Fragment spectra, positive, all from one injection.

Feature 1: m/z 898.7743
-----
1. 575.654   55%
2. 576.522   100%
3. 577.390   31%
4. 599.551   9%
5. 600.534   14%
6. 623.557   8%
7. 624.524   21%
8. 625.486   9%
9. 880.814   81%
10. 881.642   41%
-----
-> Best ion formula, uncertain: C57H102NO6+. The selected precursor is its M+2 isotope peak. Elutes at 27.0 min.

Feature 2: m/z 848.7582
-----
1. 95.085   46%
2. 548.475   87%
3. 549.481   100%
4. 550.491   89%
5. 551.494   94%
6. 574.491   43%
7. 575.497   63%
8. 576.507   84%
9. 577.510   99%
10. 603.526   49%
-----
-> The ion is C53H100NO6+. The selected precursor is its M+2 isotope peak. Elutes at 27.0 min.

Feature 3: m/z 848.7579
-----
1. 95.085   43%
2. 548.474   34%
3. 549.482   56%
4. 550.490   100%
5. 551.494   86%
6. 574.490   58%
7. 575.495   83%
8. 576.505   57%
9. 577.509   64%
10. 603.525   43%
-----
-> The ion is C53H100NO6+. The selected precursor is its M+2 isotope peak. Elutes at 27.1 min.

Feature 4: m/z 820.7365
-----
1. 521.553   100%
2. 522.453   15% (C32H60NO4+)
3. 547.648   36%
4. 548.763   9%
5. 549.546   85%
6. 550.424   15% (C33H58O6+•)
7. 575.556   56%
8. 576.500   10% (C36H66NO4+)
9. 603.615   16%
10. 803.791   23%
-----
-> The ion is C51H98NO6+. Class: Glycerolipids. This scan alone may not settle the call. Elutes at 26.9 min.

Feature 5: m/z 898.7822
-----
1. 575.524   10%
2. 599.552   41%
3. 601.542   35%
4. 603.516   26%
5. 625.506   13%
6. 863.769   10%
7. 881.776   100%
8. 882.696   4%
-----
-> Best ion formula, uncertain: C57H104NO6+. Elutes at 27.3 min.

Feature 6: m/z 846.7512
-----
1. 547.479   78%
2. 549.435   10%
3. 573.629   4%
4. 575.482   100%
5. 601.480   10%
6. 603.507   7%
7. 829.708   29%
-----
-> Best ion formula, uncertain: C53H100NO6+. Elutes at 27.0 min.

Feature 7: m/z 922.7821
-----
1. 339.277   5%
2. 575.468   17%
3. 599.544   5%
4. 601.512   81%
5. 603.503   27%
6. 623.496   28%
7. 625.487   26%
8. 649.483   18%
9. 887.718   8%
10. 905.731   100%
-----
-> The ion is C59H104NO6+. Elutes at 27.0 min.

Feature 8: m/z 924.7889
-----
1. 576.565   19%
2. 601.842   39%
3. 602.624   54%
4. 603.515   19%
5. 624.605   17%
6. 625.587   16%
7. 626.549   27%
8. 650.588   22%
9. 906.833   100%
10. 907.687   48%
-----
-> Best ion formula, uncertain: C59H104NO6+. The selected precursor is its M+2 isotope peak. Elutes at 27.0 min.

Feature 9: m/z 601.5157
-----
1. 93.070   20% (C7H9+)
2. 95.085   71% (C7H11+)
3. 97.101   21% (C7H13+)
4. 109.101   48% (C8H13+)
5. 121.101   39% (C9H13+)
6. 123.117   29% (C9H15+)
7. 135.117   36% (C10H15+)
8. 149.133   22% (C11H17+)
9. 263.237   25% (C18H31O+)
10. 601.518   100% (C39H69O4+ (precursor))
-----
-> Likely formula C39H70O5 ([M+H-H2O]+, ion C39H69O4+). Elutes at 27.1 min.

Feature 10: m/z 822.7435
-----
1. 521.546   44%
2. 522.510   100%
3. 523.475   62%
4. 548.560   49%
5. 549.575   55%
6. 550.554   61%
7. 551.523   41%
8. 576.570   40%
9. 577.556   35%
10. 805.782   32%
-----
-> Best ion formula, uncertain: C51H98NO6+. The selected precursor is its M+2 isotope peak. Elutes at 27.0 min.

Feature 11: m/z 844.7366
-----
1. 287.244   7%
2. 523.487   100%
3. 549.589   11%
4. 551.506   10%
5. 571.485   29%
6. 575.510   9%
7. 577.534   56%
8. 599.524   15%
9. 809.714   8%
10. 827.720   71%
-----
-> The ion is C53H98NO6+. This scan alone may not settle the call. Elutes at 26.9 min.

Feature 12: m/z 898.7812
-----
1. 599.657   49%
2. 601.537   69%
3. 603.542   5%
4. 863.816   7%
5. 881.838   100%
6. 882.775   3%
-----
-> The ion is C57H104NO6+. This scan alone may not settle the call. Elutes at 27.1 min.

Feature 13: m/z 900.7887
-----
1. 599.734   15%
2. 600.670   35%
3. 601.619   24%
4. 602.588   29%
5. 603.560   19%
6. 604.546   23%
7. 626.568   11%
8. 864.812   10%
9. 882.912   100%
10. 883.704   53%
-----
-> Best ion formula, uncertain: C57H104NO6+. The selected precursor is its M+2 isotope peak. Elutes at 27.3 min.

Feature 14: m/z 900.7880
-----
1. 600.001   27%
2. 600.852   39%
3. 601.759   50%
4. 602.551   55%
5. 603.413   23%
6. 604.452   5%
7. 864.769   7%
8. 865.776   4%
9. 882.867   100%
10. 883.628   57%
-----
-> Best ion formula, uncertain: C57H104NO6+. The selected precursor is its M+2 isotope peak. Elutes at 27.1 min.

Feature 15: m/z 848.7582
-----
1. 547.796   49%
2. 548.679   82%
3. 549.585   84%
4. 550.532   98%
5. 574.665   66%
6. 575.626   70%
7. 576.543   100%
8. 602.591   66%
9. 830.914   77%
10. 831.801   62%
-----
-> Best ion formula, uncertain: C53H100NO6+. The selected precursor is its M+2 isotope peak. Elutes at 27.0 min.

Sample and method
Organism or sample type: Homo sapiens
This injection: method: LC-MS positive mode, Orbitrap Velos, CSH column; material: plasma; extract: modified Folch chloroform/methanol
Project: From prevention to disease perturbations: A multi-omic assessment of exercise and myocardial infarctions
